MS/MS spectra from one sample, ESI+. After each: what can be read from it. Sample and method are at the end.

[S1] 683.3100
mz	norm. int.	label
55.055	42	C4H7+
70.066	999	C4H8N+
72.081	422	C4H10N+
74.060	101	C3H8NO+
84.045	264	C4H6NO+
84.081	253	C5H10N+
86.097	688	C5H12N+
101.071	136	C4H9N2O+
102.055	166	C4H8NO2+
110.072	189	C5H8N3+
120.081	485	C8H10N+
129.103	288	C6H13N2O+
136.076	116	C8H10NO+
177.103	205	C10H13N2O+
183.150	91	C10H19N2O+
186.088	46	C7H12N3O3+
201.088	83
205.098	127	C11H13N2O2+
258.109	54	C10H16N3O5+
262.119	99	C13H16N3O3+
ID: Best ion formula, uncertain: C30H47N6O10S+. This scan alone may not settle the call. Eluted at 3.1 min.

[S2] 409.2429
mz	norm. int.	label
60.045	16	C2H6NO+
70.066	185	C4H8N+
72.081	105	C4H10N+
84.045	45	C4H6NO+
84.081	93	C5H10N+
86.097	264	C5H12N+
92.058	11
102.055	45	C4H8NO2+
110.071	41	C5H8N3+
120.081	268	C8H10N+
121.084	34
129.103	61	C6H13N2O+
136.076	51	C8H10NO+
186.092	17	C12H12NO+
243.134	11	C11H19N2O4+
249.123	69
277.117	14	C12H18N2NaO4+
391.232	12	C18H32N4NaO4+
409.243	999	precursor
ID: Likely formula C18H34N4O5 ([M+Na]+, ion C18H34N4NaO5+). Another ion of the same compound would help confirm this. Eluted at 3.1 min.

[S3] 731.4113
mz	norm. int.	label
70.066	999	C4H8N+
72.081	101	C4H10N+
84.045	78	C4H6NO+
84.081	78	C5H10N+
86.097	306	C5H12N+
101.071	54	C4H9N2O+
110.072	44	C5H8N3+
120.081	169	C8H10N+
129.103	92	C6H13N2O+
130.050	65	C5H8NO3+
136.076	63	C8H10NO+
147.077	100	C5H11N2O3+
199.181	75	C11H23N2O+
217.134	369	C13H17N2O+
226.083	79
227.066	69	C9H11N2O5+
227.176	43	C12H23N2O2+
244.093	169	C9H14N3O5+
245.129	161	C14H17N2O2+
261.120	200	C9H17N4O5+
359.173	125
505.242	256	C23H33N6O7+
ID: Best ion formula, uncertain: C35H55N8O9+. Eluted at 3.1 min.

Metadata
Species: Mus musculus
Acquired on: Q Exactive
Method: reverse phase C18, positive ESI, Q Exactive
Material: stomach
Extract: methanol-water (1:1)
Project: ABX 3D Mouse Plates 1-16
Keywords: 3DMouse
Accession: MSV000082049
